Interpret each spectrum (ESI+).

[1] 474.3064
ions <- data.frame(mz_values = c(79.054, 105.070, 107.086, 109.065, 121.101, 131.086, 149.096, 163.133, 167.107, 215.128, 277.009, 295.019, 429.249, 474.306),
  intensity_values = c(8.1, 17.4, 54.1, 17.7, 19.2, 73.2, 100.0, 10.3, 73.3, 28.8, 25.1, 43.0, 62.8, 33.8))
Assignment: Best ion formula, uncertain: C24H44NO8+. This ion alone may not settle the call. Eluted at 620 s.
Peak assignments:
  474.306: precursor
  429.249: C22H37O8+ (loss of C2H7N)
  215.128: C11H19O4+
  167.107: C10H15O2+
  163.133: C8H19O3+
  149.096: C10H13O+
  131.086: C10H11+
  121.101: C9H13+
  109.065: C7H9O+
  107.086: C8H11+
  105.070: C8H9+
  79.054: C6H7+

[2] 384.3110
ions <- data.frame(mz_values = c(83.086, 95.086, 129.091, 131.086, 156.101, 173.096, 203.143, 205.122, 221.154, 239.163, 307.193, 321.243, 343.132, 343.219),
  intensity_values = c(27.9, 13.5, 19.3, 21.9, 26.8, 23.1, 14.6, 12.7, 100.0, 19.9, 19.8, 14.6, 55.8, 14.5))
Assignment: Best ion formula, uncertain: C22H42NO4+. Eluted at 634 s.
Peak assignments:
  321.243: C20H33O3+ (loss of C2H9NO)
  205.122: C13H17O2+
  203.143: C14H19O+
  173.096: C12H13O+
  156.101: C8H14NO2+
  131.086: C10H11+
  129.091: C7H13O2+
  95.086: C7H11+
  83.086: C6H11+

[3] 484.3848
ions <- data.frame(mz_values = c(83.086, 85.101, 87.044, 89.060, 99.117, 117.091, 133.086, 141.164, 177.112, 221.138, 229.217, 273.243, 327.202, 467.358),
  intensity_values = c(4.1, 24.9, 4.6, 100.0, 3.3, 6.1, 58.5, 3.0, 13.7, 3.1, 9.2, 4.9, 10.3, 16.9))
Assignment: Tentatively CCCCCCCCCCOCCOCCOCCOCCOCCOCCOCCO or a related isomer (C24H50O8, [M+NH4]+). Eluted at 625 s.
Chance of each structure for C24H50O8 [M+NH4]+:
  66% CCCCCCCCCCOCCOCCOCCOCCOCCOCCOCCO
  34% not listed
Peak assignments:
  467.358: C24H51O8+ (loss of NH3)
  327.202: C14H31O8+
  229.217: C14H29O2+
  177.112: C8H17O4+
  133.086: C6H13O3+
  117.091: C6H13O2+
  89.060: C4H9O2+
  87.044: C4H7O2+
  85.101: C6H13+
  83.086: C6H11+

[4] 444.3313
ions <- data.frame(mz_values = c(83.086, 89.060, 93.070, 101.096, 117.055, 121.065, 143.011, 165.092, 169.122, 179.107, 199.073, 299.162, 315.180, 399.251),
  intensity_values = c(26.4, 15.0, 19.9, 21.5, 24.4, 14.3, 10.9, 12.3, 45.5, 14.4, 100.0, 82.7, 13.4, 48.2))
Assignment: The ion is C24H46NO6+. Some main peaks are unassigned, so the spectrum may be mixed. Eluted at 632 s.

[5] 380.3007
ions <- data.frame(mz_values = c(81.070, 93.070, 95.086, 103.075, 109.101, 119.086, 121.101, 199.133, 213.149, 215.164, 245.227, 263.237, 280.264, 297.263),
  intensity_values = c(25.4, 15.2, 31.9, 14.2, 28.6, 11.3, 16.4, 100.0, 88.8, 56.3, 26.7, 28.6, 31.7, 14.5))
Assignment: Best ion formula, uncertain: C19H42NO6+. A better scan would help confirm this. Eluted at 633 s.
Peak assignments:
  280.264: C18H34NO+
  263.237: C18H31O+
  245.227: C18H29+
  199.133: C11H19O3+
  121.101: C9H13+
  119.086: C9H11+
  109.101: C8H13+
  103.075: C5H11O2+
  95.086: C7H11+
  93.070: C7H9+
  81.070: C6H9+

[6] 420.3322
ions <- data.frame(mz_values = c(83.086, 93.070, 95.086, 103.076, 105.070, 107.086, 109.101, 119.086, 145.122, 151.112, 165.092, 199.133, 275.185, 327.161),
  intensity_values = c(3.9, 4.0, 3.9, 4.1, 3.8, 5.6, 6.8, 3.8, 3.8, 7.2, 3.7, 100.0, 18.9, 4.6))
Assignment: Best ion formula, uncertain: C22H46NO6+. This ion alone may not settle the call. Eluted at 623 s.
Peak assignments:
  275.185: C14H27O5+
  199.133: C11H19O3+
  151.112: C10H15O+
  109.101: C8H13+
  107.086: C8H11+
  103.076: C5H11O2+
  93.070: C7H9+

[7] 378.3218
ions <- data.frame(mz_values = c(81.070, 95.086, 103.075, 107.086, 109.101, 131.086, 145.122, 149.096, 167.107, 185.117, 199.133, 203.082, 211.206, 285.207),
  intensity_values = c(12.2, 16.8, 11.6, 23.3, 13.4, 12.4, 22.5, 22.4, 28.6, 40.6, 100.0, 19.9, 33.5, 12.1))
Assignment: Ion C20H44NO5+, likely [M+NH4]+ of C20H40O5; structure open. Eluted at 625 s.
Peak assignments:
  199.133: C11H19O3+
  185.117: C10H17O3+
  167.107: C10H15O2+
  149.096: C10H13O+
  145.122: C8H17O2+
  131.086: C10H11+
  109.101: C8H13+
  107.086: C8H11+
  103.075: C5H11O2+
  95.086: C7H11+
  81.070: C6H9+

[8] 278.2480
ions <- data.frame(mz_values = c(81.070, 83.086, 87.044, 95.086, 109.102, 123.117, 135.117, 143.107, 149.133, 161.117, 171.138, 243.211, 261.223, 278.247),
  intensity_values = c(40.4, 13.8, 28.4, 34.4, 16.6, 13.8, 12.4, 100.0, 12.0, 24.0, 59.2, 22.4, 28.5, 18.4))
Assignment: The ion is C18H32NO+. Eluted at 624 s.

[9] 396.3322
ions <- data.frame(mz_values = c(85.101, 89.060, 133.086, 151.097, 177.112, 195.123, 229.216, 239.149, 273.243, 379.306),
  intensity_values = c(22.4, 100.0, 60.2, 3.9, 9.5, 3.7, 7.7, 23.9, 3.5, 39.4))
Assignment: Tentatively 2-[2-[2-[2-(2-decoxyethoxy)ethoxy]ethoxy]ethoxy]ethanol, CCCCCCCCCCOCCOCCOCCOCCOCCO or a related isomer (C20H42O6, [M+NH4]+). Class: Organooxygen compounds. Eluted at 627 s.
Chance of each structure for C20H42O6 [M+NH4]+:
  51% 2-[2-[2-[2-(2-decoxyethoxy)ethoxy]ethoxy]ethoxy]ethanol, CCCCCCCCCCOCCOCCOCCOCCOCCO
  6% CCCCC(C)CCCCOCCOCCOCCOCCOCCO
  5% CCCCCCC(C)CCOCCOCCOCCOCCOCCO
  4% CC(C)CCCCCCCOCCOCCOCCOCCOCCO
  4% CCCCCC(C)CCCOCCOCCOCCOCCOCCO
  30% not listed
Peak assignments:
  379.306: C20H43O6+ (loss of NH3)
  239.149: C10H23O6+
  177.112: C8H17O4+
  133.086: C6H13O3+
  89.060: C4H9O2+
  85.101: C6H13+

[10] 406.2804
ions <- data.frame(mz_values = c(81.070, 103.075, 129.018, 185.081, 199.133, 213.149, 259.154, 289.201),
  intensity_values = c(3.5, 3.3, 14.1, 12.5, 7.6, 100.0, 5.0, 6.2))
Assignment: Tentatively CCCCCCOC(=O)C(O)(CC(=O)OCCCC)CC(=O)OCCCC or a related isomer (C20H36O7, [M+NH4]+). Eluted at 637 s.
Chance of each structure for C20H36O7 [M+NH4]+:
  18% CCCCCCOC(=O)C(O)(CC(=O)OCCCC)CC(=O)OCCCC
  4% CCCCCCOC(=O)CC(O)(CC(=O)OCCCC)C(=O)OCCCC (in silico)
  78% not listed
Peak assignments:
  289.201: C15H29O5+
  259.154: C13H23O5+
  213.149: C12H21O3+
  199.133: C11H19O3+
  185.081: C9H13O4+
  129.018: C5H5O4+

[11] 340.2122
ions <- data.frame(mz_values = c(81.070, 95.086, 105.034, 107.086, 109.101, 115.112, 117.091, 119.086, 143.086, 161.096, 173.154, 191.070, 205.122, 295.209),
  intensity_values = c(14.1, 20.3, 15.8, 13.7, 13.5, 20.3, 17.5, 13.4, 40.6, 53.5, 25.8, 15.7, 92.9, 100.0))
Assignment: Best ion formula, uncertain: C18H30NO5+. Eluted at 638 s.
Peak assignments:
  205.122: C13H17O2+
  173.154: C10H21O2+
  161.096: C11H13O+
  143.086: C11H11+
  119.086: C9H11+
  117.091: C6H13O2+
  115.112: C7H15O+
  109.101: C8H13+
  107.086: C8H11+
  105.034: C7H5O+
  95.086: C7H11+
  81.070: C6H9+

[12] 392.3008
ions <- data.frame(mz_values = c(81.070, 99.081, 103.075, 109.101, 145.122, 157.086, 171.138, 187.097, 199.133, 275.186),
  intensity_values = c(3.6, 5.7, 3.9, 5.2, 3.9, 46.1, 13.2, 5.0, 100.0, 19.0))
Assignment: Ion C20H42NO6+, likely [M+NH4]+ of C20H38O6; structure open. Eluted at 628 s.
Peak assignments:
  275.186: C14H27O5+
  199.133: C11H19O3+
  187.097: C9H15O4+
  171.138: C10H19O2+
  157.086: C8H13O3+
  109.101: C8H13+
  99.081: C6H11O+

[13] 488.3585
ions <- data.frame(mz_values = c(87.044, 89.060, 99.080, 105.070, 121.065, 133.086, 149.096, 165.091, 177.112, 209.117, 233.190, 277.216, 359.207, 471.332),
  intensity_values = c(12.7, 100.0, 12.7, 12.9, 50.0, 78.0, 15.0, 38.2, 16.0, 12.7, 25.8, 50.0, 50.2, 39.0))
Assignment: Tentatively CC(C)(C)CC(C)(C)c1ccc(OCCOCCOCCOCCOCCOCCO)cc1 (C26H46O7, [M+NH4]+). Eluted at 635 s.
Chance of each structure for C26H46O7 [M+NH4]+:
  51% CC(C)(C)CC(C)(C)c1ccc(OCCOCCOCCOCCOCCOCCO)cc1
  49% not listed
Peak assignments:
  471.332: C26H47O7+ (loss of NH3)
  359.207: C18H31O7+
  233.190: C16H25O+
  209.117: C12H17O3+
  165.091: C10H13O2+
  149.096: C10H13O+
  121.065: C8H9O+
  105.070: C8H9+
  99.080: C6H11O+
  87.044: C4H7O2+

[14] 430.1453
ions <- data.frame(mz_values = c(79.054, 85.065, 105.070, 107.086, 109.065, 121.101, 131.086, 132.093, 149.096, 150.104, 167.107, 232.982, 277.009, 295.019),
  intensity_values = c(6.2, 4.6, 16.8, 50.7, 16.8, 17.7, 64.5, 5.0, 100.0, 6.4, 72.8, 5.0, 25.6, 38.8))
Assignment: Low-mass fragments fit 167.107 C10H15O2+, 149.096 C10H13O+, 131.086 C10H11+, 121.101 C9H13+, 109.065 C7H9O+, 107.086 C8H11+, 105.070 C8H9+, 79.054 C6H7+. Tentative formulas, best first: C26H21FNO4+ 0.11. Eluted at 637 s.

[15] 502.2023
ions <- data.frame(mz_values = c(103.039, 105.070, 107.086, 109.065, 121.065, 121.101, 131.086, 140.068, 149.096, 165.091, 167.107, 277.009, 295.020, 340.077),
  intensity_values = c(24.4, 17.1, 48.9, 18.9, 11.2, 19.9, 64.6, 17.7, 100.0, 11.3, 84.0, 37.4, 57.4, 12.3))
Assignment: Low-mass fragments fit 165.091 C10H13O2+, 149.096 C10H13O+, 131.086 C10H11+, 121.101 C9H13+, 121.065 C8H9O+, 109.065 C7H9O+, 107.086 C8H11+, 105.070 C8H9+, 103.039 C4H7O3+. Eluted at 632 s.

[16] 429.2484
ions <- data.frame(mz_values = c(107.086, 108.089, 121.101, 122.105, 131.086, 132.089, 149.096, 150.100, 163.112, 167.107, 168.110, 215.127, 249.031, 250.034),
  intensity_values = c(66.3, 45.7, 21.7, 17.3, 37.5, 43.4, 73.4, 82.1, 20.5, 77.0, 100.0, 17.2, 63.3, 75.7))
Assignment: Best ion formula, uncertain: C22H37O8+. Some main peaks are unassigned, so the spectrum may be mixed. Eluted at 622 s.

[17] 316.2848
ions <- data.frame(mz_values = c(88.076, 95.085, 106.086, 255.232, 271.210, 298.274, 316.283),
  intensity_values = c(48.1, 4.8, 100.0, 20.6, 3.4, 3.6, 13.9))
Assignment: Tentatively N,N-bis(2-hydroxyethyl)tetradecanamide, CCCCCCCCCCCCCC(=O)N(CCO)CCO or a related isomer (C18H37NO3, [M+H]+). Eluted at 627 s.
Chance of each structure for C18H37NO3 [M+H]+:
  54% N,N-bis(2-hydroxyethyl)tetradecanamide, CCCCCCCCCCCCCC(=O)N(CCO)CCO
  46% not listed
Peak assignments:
  316.283: precursor
  255.232: C16H31O2+ (loss of C2H7NO)
  106.086: C4H12NO2+
  95.085: C7H11+
  88.076: C4H10NO+

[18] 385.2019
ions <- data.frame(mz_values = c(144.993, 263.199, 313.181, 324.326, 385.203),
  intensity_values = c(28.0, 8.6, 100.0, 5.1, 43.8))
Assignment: Best ion formula, uncertain: C18H34NaO5S+. Eluted at 632 s.
Chance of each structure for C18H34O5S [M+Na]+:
  13% CCCCCCCCCCCCOC(=O)CCS(=O)CCC(=O)O (in silico)
  87% not listed
Peak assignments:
  385.203: precursor
  313.181: C15H30NaO3S+ (loss of C3H4O2)
  263.199: C15H28NaO2+
  144.993: C3H6NaO3S+

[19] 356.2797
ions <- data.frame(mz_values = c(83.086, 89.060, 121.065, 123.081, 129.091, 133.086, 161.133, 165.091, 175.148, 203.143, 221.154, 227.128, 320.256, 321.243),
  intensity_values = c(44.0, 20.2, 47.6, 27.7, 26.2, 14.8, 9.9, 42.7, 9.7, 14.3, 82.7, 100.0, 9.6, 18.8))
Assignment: Ion C20H38NO4+, likely [M+NH4]+ of C20H34O4; structure open. Eluted at 631 s.
Chance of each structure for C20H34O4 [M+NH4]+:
  49% CC(C)(C)CC(C)(C)c1ccc(OCCOCCOCCO)cc1
  51% not listed
Peak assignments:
  321.243: C20H33O3+ (loss of H2O + NH3)
  227.128: C12H19O4+
  175.148: C13H19+
  165.091: C10H13O2+
  161.133: C12H17+
  129.091: C7H13O2+
  123.081: C8H11O+
  121.065: C8H9O+
  83.086: C6H11+

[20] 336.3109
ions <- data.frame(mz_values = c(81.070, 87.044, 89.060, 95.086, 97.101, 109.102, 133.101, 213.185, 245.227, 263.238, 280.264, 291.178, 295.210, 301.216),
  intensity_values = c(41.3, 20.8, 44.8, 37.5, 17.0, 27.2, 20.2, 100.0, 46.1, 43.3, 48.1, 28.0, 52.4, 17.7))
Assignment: Ion C18H42NO4+, likely [M+NH4]+ of C18H38O4; structure open. Eluted at 628 s.
Peak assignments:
  133.101: C10H13+
  109.102: C8H13+
  97.101: C7H13+
  95.086: C7H11+
  87.044: C4H7O2+
  81.070: C6H9+

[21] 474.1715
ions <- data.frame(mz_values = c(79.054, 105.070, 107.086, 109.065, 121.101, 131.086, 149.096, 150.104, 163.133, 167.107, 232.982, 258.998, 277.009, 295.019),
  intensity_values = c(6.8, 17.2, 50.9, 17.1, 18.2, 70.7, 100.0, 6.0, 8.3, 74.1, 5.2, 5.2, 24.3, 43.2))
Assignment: Low-mass fragments fit 163.133 C8H19O3+, 149.096 C10H13O+, 131.086 C10H11+, 121.101 C9H13+, 109.065 C7H9O+, 107.086 C8H11+, 105.070 C8H9+, 79.054 C6H7+. Eluted at 626 s.

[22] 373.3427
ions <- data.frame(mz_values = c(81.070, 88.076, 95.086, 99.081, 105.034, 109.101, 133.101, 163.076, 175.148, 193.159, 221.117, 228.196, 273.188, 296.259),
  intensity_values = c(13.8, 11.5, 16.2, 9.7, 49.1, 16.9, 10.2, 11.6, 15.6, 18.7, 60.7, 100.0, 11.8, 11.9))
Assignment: Low-mass fragments fit 133.101 C10H13+, 109.101 C8H13+, 99.081 C6H11O+, 95.086 C7H11+, 88.076 C4H10NO+, 81.070 C6H9+. Eluted at 621 s.

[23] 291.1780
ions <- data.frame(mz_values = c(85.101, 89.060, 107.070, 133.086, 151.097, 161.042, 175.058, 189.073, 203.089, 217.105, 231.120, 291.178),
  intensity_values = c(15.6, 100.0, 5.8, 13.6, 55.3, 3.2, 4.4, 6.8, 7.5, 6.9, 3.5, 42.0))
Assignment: Best ion formula, uncertain: C18H27OS+. A better scan would help confirm this. Some main peaks are unassigned, so the spectrum may be mixed. Eluted at 626 s.

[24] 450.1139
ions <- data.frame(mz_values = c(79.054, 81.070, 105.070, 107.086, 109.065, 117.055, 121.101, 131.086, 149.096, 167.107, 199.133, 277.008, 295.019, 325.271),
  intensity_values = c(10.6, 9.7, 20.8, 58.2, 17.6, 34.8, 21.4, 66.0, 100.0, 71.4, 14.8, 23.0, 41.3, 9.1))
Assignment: Low-mass fragments fit 167.107 C10H15O2+, 149.096 C10H13O+, 131.086 C10H11+, 121.101 C9H13+, 117.055 C5H9O3+, 109.065 C7H9O+, 107.086 C8H11+, 105.070 C8H9+, 81.070 C6H9+, 79.054 C6H7+. Tentative formulas, best first: C28H17FNO4+ 0.14; C22H25ClNO5S+ 0.10. Eluted at 633 s.

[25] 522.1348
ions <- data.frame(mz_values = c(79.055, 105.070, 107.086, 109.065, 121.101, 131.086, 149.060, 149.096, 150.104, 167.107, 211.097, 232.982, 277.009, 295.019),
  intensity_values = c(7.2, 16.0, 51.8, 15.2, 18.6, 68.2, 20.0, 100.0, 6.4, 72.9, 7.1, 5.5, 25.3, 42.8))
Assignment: Low-mass fragments fit 149.096 C10H13O+, 131.086 C10H11+, 121.101 C9H13+, 109.065 C7H9O+, 107.086 C8H11+, 105.070 C8H9+, 79.055 C6H7+. Tentative formulas, best first: C18H30NNaO13P+ 0.19. Eluted at 627 s.

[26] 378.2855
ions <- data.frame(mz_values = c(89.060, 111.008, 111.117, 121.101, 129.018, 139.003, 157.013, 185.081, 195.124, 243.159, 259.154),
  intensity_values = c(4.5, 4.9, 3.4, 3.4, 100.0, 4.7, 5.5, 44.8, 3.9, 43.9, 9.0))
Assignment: Ion C19H40NO6+, likely [M+NH4]+ of C19H36O6; structure open. A better scan would help confirm this. Eluted at 636 s.
Peak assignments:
  185.081: C9H13O4+
  129.018: C5H5O4+
  111.008: C5H3O3+
  89.060: C4H9O2+

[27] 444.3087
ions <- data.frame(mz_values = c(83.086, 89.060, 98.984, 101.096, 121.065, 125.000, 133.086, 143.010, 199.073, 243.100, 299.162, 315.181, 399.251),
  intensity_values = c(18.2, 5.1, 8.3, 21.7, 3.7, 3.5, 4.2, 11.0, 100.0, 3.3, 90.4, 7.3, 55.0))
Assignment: Ion C20H47NO7P+, likely [M+NH4]+ of C20H43O7P; structure open. Eluted at 631 s.
Chance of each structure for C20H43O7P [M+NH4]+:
  10% CCCCCCOCCOP(=O)(OCCOCCCC)OCCOCCCC (in silico)
  90% not listed
Peak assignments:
  399.251: C18H40O7P+ (loss of C2H7N)
  299.162: C12H28O6P+
  199.073: C6H16O5P+
  143.010: C2H8O5P+
  133.086: C6H13O3+
  101.096: C6H13O+
  98.984: H4O4P+
  89.060: C4H9O2+
  83.086: C6H11+

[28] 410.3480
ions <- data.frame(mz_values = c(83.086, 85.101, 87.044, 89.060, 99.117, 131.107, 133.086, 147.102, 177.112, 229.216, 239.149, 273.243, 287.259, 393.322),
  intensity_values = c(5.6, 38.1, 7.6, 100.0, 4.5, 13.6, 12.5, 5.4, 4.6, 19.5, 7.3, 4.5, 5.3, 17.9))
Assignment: Tentatively 2-[2-[2-[2-(2-undecoxyethoxy)ethoxy]ethoxy]ethoxy]ethanol, CCCCCCCCCCCOCCOCCOCCOCCOCCO or a related isomer (C21H44O6, [M+NH4]+). Eluted at 639 s.
Peak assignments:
  393.322: C21H45O6+ (loss of NH3)
  239.149: C10H23O6+
  147.102: C7H15O3+
  131.107: C7H15O2+
  99.117: C7H15+
  87.044: C4H7O2+
  85.101: C6H13+
  83.086: C6H11+

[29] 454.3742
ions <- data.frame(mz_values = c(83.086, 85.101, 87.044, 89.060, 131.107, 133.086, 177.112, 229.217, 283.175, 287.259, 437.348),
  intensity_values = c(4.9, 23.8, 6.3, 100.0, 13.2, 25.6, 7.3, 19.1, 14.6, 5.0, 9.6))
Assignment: Tentatively CCCCCCCCCCCOCCOCCOCCOCCOCCOCCO or a related isomer (C23H48O7, [M+NH4]+). Eluted at 638 s.
Peak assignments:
  437.348: C23H49O7+ (loss of NH3)
  283.175: C12H27O7+
  229.217: C14H29O2+
  177.112: C8H17O4+
  133.086: C6H13O3+
  131.107: C7H15O2+
  89.060: C4H9O2+
  87.044: C4H7O2+
  85.101: C6H13+
  83.086: C6H11+

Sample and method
Source given for the study: environmental samples
Acquired on: Q Exactive
Study design: Environmental dissolved organic matter (DOM) samples were collected from coral reefs in Mo'orea, Polynesia in 2021, apparently in a diel sampling design.
This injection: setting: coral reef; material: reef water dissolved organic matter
Project: Moorea2021 Diel PearlJam Recharge
Repository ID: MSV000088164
